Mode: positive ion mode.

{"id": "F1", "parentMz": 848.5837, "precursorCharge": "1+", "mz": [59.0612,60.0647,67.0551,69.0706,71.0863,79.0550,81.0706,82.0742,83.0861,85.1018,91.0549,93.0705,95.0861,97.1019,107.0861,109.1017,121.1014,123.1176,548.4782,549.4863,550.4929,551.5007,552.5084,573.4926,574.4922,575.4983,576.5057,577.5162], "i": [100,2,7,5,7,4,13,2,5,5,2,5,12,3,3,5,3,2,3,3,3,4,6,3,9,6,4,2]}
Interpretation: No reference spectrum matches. No confident formula. Fragments with one fitting formula: 109.1017 C8H13+, 95.0861 C7H11+, 85.1018 C6H13+, 81.0706 C6H9+, 71.0863 C5H11+, 69.0706 C5H9+, 67.0551 C5H7+, 59.0612 C2H7N2+. RT 12.8 min.

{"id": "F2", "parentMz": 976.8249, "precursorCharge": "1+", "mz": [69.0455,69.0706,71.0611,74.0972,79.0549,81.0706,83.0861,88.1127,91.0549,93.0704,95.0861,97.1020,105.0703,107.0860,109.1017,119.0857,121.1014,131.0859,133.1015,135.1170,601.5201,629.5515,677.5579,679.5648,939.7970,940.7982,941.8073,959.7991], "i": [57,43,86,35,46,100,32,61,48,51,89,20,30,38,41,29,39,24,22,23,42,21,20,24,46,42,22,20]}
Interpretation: Ion formula probably C63H110NO6+. This scan alone may not settle the call. RT 12.9 min.
Fragment ions: 940.7982 C63H104O5+•; 679.5648 C45H75O4+; 677.5579 C45H73O4+; 629.5515 C41H73O4+; 601.5201 C39H69O4+; 135.1170 C10H15+; 133.1015 C10H13+; 131.0859 C10H11+; 121.1014 C9H13+; 119.0857 C9H11+; 109.1017 C8H13+; 107.0860 C8H11+; 105.0703 C8H9+; 97.1020 C7H13+; 95.0861 C7H11+; 93.0704 C7H9+; 91.0549 C7H7+; 83.0861 C6H11+; 81.0706 C6H9+; 79.0549 C6H7+; 69.0706 C5H9+

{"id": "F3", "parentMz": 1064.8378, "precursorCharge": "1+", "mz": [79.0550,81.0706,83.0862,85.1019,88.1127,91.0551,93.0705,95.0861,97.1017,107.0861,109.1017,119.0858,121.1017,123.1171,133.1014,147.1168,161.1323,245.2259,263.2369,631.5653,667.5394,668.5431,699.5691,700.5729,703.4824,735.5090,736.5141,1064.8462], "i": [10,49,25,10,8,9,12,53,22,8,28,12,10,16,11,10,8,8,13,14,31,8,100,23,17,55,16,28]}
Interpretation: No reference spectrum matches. No confident formula. Fragments with one fitting formula: 133.1014 C10H13+, 123.1171 C9H15+, 121.1017 C9H13+, 119.0858 C9H11+, 109.1017 C8H13+, 107.0861 C8H11+, 97.1017 C7H13+, 95.0861 C7H11+, 93.0705 C7H9+, 91.0551 C7H7+, 88.1127 C5H14N+, 85.1019 C6H13+, 83.0862 C6H11+, 81.0706 C6H9+, 79.0550 C6H7+. RT 12.8 min.

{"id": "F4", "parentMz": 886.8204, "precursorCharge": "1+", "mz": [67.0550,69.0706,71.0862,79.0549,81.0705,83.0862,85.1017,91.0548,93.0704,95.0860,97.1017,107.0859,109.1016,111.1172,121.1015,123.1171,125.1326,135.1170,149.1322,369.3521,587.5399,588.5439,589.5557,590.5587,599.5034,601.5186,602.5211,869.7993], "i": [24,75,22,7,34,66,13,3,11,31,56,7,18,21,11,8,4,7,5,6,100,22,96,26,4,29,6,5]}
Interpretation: Ion formula probably C57H108NO5+. RT 13.4 min.
Fragment ions: 869.7993 C57H105O5+; 601.5186 C39H69O4+; 589.5557 C39H73O3+; 587.5399 C39H71O3+; 369.3521 C27H45+; 149.1322 C11H17+; 135.1170 C10H15+; 125.1326 C9H17+; 123.1171 C9H15+; 121.1015 C9H13+; 111.1172 C8H15+; 109.1016 C8H13+; 107.0859 C8H11+; 97.1017 C7H13+; 95.0860 C7H11+; 93.0704 C7H9+; 85.1017 C6H13+; 83.0862 C6H11+; 81.0705 C6H9+; 79.0549 C6H7+; 71.0862 C5H11+; 69.0706 C5H9+; 67.0550 C5H7+

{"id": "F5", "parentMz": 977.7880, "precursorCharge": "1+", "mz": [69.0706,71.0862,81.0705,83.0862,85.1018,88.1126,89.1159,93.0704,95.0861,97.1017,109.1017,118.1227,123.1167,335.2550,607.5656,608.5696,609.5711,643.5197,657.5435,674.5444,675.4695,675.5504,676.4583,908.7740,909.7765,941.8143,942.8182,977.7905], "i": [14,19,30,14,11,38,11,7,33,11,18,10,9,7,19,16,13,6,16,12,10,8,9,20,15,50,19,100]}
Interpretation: Ion formula probably C61H110KO6+. Another ion of the same compound would help confirm this. RT 13.3 min.
Fragment ions: 977.7905 C61H110KO6+ (precursor); 909.7765 C57H106KO5+; 675.5504 C44H76KO2+; 674.5444 C44H75KO2+•; 643.5197 C43H72KO+; 607.5656 C39H75O4+; 123.1167 C9H15+; 109.1017 C8H13+; 97.1017 C7H13+; 95.0861 C7H11+; 93.0704 C7H9+; 85.1018 C6H13+; 83.0862 C6H11+; 81.0705 C6H9+; 71.0862 C5H11+; 69.0706 C5H9+

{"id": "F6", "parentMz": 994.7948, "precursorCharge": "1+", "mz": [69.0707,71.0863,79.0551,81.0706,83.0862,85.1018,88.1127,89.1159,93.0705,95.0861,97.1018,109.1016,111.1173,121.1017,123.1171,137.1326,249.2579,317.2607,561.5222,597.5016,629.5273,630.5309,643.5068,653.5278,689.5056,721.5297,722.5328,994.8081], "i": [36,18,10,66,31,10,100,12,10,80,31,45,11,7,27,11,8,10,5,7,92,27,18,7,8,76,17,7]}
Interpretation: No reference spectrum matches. No confident formula. Fragments with one fitting formula: 137.1326 C10H17+, 123.1171 C9H15+, 121.1017 C9H13+, 111.1173 C8H15+, 109.1016 C8H13+, 97.1018 C7H13+, 95.0861 C7H11+, 93.0705 C7H9+, 88.1127 C5H14N+, 85.1018 C6H13+, 83.0862 C6H11+, 81.0706 C6H9+, 79.0551 C6H7+, 71.0863 C5H11+, 69.0707 C5H9+. RT 12.6 min.

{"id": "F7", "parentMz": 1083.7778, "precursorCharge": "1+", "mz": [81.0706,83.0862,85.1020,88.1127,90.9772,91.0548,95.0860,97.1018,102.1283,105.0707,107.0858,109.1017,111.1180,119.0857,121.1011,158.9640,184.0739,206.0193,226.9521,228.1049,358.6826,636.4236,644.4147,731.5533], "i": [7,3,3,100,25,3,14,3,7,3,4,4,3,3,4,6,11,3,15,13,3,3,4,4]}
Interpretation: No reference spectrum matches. No confident formula. Fragments with one fitting formula: 102.1283 C6H16N+, 95.0860 C7H11+, 88.1127 C5H14N+, 81.0706 C6H9+. RT 12.8 min.

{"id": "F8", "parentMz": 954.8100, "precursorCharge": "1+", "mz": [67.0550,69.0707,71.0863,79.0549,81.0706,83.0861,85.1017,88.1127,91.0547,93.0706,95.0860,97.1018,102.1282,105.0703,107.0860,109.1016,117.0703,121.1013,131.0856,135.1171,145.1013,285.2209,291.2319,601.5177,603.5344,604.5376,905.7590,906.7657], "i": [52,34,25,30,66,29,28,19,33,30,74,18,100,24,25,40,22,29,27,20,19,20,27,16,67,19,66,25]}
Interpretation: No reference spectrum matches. No confident formula. Fragments with one fitting formula: 145.1013 C11H13+, 135.1171 C10H15+, 131.0856 C10H11+, 121.1013 C9H13+, 117.0703 C9H9+, 109.1016 C8H13+, 107.0860 C8H11+, 105.0703 C8H9+, 102.1282 C6H16N+, 97.1018 C7H13+, 95.0860 C7H11+, 93.0706 C7H9+, 91.0547 C7H7+, 88.1127 C5H14N+, 85.1017 C6H13+, 83.0861 C6H11+, 81.0706 C6H9+, 79.0549 C6H7+, 71.0863 C5H11+, 69.0707 C5H9+, 67.0550 C5H7+. Commonly read as 91.0547 (benzyl or tropylium), though other structures fit. RT 12.5 min.

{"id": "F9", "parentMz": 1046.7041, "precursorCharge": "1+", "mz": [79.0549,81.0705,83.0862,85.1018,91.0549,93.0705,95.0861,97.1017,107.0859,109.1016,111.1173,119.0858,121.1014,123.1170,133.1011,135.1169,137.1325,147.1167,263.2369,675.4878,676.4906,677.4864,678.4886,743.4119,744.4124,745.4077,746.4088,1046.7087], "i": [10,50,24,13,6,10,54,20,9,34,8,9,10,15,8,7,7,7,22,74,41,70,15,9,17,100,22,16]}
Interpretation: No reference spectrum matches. No confident formula. Fragments with one fitting formula: 137.1325 C10H17+, 135.1169 C10H15+, 123.1170 C9H15+, 121.1014 C9H13+, 119.0858 C9H11+, 111.1173 C8H15+, 109.1016 C8H13+, 107.0859 C8H11+, 97.1017 C7H13+, 95.0861 C7H11+, 93.0705 C7H9+, 91.0549 C7H7+, 85.1018 C6H13+, 83.0862 C6H11+, 81.0705 C6H9+, 79.0549 C6H7+. RT 13.0 min.

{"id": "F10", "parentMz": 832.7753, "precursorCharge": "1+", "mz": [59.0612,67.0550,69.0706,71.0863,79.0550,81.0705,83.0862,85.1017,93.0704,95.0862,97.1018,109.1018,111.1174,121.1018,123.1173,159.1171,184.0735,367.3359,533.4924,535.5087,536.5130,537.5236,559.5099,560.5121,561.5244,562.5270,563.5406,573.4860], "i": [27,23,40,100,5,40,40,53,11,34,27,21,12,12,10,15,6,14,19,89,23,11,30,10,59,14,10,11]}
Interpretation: Ion formula probably C53H102NO5+. RT 13.2 min.
Fragment ions: 563.5406 C37H71O3+; 561.5244 C37H69O3+; 559.5099 C37H67O3+; 537.5236 C35H69O3+; 535.5087 C35H67O3+; 533.4924 C35H65O3+; 367.3359 C27H43+; 159.1171 C12H15+; 123.1173 C9H15+; 121.1018 C9H13+; 111.1174 C8H15+; 109.1018 C8H13+; 97.1018 C7H13+; 95.0862 C7H11+; 93.0704 C7H9+; 85.1017 C6H13+; 83.0862 C6H11+; 81.0705 C6H9+; 79.0550 C6H7+; 71.0863 C5H11+; 69.0706 C5H9+; 67.0550 C5H7+

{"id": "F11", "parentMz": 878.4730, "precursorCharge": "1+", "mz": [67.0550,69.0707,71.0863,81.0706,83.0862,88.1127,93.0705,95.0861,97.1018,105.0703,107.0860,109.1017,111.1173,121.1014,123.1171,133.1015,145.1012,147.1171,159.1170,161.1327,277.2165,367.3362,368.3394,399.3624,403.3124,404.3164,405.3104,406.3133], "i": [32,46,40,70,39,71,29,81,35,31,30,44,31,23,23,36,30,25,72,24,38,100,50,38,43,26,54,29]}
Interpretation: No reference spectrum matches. No confident formula. Fragments with one fitting formula: 161.1327 C12H17+, 159.1170 C12H15+, 147.1171 C11H15+, 145.1012 C11H13+, 133.1015 C10H13+, 123.1171 C9H15+, 121.1014 C9H13+, 111.1173 C8H15+, 109.1017 C8H13+, 107.0860 C8H11+, 105.0703 C8H9+, 97.1018 C7H13+, 95.0861 C7H11+, 93.0705 C7H9+, 88.1127 C5H14N+, 83.0862 C6H11+, 81.0706 C6H9+, 71.0863 C5H11+, 69.0707 C5H9+, 67.0550 C5H7+. RT 12.6 min.

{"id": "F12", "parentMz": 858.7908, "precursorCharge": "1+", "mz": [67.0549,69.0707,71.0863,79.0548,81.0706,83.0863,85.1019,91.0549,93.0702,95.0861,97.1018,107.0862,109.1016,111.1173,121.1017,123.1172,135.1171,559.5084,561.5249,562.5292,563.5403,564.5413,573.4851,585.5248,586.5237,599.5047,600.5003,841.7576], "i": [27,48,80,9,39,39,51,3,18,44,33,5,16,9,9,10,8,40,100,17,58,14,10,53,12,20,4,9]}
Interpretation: Ion formula probably C55H104NO5+. RT 13.2 min.
Fragment ions: 586.5237 C38H68NO3+; 585.5248 C39H69O3+; 563.5403 C37H71O3+; 561.5249 C37H69O3+; 559.5084 C37H67O3+; 135.1171 C10H15+; 123.1172 C9H15+; 121.1017 C9H13+; 111.1173 C8H15+; 109.1016 C8H13+; 107.0862 C8H11+; 97.1018 C7H13+; 95.0861 C7H11+; 93.0702 C7H9+; 85.1019 C6H13+; 83.0863 C6H11+; 81.0706 C6H9+; 79.0548 C6H7+; 71.0863 C5H11+; 69.0707 C5H9+; 67.0549 C5H7+

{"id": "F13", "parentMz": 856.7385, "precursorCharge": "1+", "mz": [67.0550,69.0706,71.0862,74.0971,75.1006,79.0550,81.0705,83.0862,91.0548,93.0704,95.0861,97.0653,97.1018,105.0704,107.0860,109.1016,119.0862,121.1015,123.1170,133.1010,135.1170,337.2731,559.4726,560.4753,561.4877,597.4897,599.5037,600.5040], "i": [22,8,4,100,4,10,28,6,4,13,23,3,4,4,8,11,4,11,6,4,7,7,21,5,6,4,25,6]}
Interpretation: Composition C54H98NO6+; not identified further. Likely class: Glycerolipids. This scan alone may not settle the call. RT 12.4 min.
Fragment ions: 600.5040 C38H66NO4+; 599.5037 C39H67O4+; 597.4897 C39H65O4+; 561.4877 C36H65O4+; 559.4726 C36H63O4+; 337.2731 C21H37O3+; 135.1170 C10H15+; 123.1170 C9H15+; 121.1015 C9H13+; 109.1016 C8H13+; 107.0860 C8H11+; 97.1018 C7H13+; 95.0861 C7H11+; 93.0704 C7H9+; 91.0548 C7H7+; 83.0862 C6H11+; 81.0705 C6H9+; 79.0550 C6H7+; 69.0706 C5H9+; 67.0550 C5H7+

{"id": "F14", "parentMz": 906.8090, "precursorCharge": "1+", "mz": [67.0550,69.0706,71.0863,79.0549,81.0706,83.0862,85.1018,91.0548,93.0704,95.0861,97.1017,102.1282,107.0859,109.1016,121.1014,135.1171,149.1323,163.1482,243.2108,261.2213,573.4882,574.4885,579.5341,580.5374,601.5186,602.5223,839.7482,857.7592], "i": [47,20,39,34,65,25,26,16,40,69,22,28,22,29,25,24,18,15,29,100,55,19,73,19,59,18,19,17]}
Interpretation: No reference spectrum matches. No confident formula. Fragments with one fitting formula: 135.1171 C10H15+, 121.1014 C9H13+, 109.1016 C8H13+, 107.0859 C8H11+, 102.1282 C6H16N+, 97.1017 C7H13+, 95.0861 C7H11+, 93.0704 C7H9+, 91.0548 C7H7+, 85.1018 C6H13+, 83.0862 C6H11+, 81.0706 C6H9+, 79.0549 C6H7+, 71.0863 C5H11+, 69.0706 C5H9+, 67.0550 C5H7+. Commonly read as 91.0548 (benzyl or tropylium), though other structures fit. RT 12.8 min.

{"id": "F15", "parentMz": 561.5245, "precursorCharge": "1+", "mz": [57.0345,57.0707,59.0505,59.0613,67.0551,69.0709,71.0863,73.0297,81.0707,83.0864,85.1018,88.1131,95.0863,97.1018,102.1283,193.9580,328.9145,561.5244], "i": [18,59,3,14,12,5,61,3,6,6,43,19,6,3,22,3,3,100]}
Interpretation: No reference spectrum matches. No confident formula. Fragments with one fitting formula: 102.1283 C6H16N+, 97.1018 C7H13+, 95.0863 C7H11+, 88.1131 C5H14N+, 85.1018 C6H13+, 83.0864 C6H11+, 81.0707 C6H9+, 73.0297 C3H5O2+, 71.0863 C5H11+, 69.0709 C5H9+, 67.0551 C5H7+, 59.0613 C2H7N2+, 57.0707 C4H9+, 57.0345 C3H5O+. RT 13.4 min.

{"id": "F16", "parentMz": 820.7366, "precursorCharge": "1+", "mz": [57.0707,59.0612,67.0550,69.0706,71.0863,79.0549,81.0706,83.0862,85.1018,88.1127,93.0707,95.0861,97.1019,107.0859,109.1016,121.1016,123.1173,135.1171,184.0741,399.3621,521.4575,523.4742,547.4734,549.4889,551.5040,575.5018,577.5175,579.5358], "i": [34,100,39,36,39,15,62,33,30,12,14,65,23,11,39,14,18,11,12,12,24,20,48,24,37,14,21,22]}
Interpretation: Composition C51H98NO6+; not identified further. RT 12.9 min.
Fragment ions: 579.5358 C37H71O4+; 577.5175 C37H69O4+; 575.5018 C37H67O4+; 551.5040 C35H67O4+; 549.4889 C35H65O4+; 547.4734 C35H63O4+; 523.4742 C33H63O4+; 521.4575 C33H61O4+; 399.3621 C28H47O+; 135.1171 C10H15+; 123.1173 C9H15+; 121.1016 C9H13+; 109.1016 C8H13+; 107.0859 C8H11+; 97.1019 C7H13+; 95.0861 C7H11+; 93.0707 C7H9+; 85.1018 C6H13+; 83.0862 C6H11+; 81.0706 C6H9+; 79.0549 C6H7+; 71.0863 C5H11+; 69.0706 C5H9+; 67.0550 C5H7+; 57.0707 C4H9+

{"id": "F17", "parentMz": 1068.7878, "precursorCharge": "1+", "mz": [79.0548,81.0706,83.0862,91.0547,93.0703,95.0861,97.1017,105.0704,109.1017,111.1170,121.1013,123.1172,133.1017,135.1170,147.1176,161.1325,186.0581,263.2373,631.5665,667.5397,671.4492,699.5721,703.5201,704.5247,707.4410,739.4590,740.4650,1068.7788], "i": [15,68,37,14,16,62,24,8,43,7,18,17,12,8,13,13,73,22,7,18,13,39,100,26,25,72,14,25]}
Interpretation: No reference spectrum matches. No confident formula. Fragments with one fitting formula: 147.1176 C11H15+, 135.1170 C10H15+, 133.1017 C10H13+, 123.1172 C9H15+, 121.1013 C9H13+, 111.1170 C8H15+, 109.1017 C8H13+, 105.0704 C8H9+, 97.1017 C7H13+, 95.0861 C7H11+, 93.0703 C7H9+, 91.0547 C7H7+, 83.0862 C6H11+, 81.0706 C6H9+, 79.0548 C6H7+. RT 13.0 min.

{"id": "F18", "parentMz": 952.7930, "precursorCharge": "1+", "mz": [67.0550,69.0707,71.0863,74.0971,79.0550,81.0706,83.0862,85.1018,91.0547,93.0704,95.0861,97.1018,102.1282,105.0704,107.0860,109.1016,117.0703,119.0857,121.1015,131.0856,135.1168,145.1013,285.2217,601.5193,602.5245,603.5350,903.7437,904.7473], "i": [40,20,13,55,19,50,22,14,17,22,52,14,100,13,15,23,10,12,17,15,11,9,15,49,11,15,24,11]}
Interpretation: Ion formula probably C58H107NNaO7+. Another ion of the same compound would help confirm this. RT 12.3 min.
Fragment ions: 145.1013 C11H13+; 135.1168 C10H15+; 131.0856 C10H11+; 121.1015 C9H13+; 119.0857 C9H11+; 117.0703 C9H9+; 109.1016 C8H13+; 107.0860 C8H11+; 105.0704 C8H9+; 102.1282 C6H16N+; 97.1018 C7H13+; 95.0861 C7H11+; 93.0704 C7H9+; 91.0547 C7H7+; 85.1018 C6H13+; 83.0862 C6H11+; 81.0706 C6H9+; 79.0550 C6H7+; 74.0971 C4H12N+; 71.0863 C5H11+; 69.0707 C5H9+; 67.0550 C5H7+

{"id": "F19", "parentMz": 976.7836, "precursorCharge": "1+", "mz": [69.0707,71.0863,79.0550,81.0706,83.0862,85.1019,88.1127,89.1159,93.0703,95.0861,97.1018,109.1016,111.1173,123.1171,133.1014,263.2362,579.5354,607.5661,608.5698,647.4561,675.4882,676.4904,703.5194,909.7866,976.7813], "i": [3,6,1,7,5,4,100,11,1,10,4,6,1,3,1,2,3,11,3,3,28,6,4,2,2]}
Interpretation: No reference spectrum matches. No confident formula. Fragments with one fitting formula: 109.1016 C8H13+, 95.0861 C7H11+, 88.1127 C5H14N+, 81.0706 C6H9+, 71.0863 C5H11+. RT 13.5 min.

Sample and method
Sample origin: Homo sapiens
Preparation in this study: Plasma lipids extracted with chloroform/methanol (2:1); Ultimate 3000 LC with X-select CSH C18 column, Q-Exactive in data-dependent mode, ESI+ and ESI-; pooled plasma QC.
Material: plasma
Extract: chloroform/methanol (2:1)
Project: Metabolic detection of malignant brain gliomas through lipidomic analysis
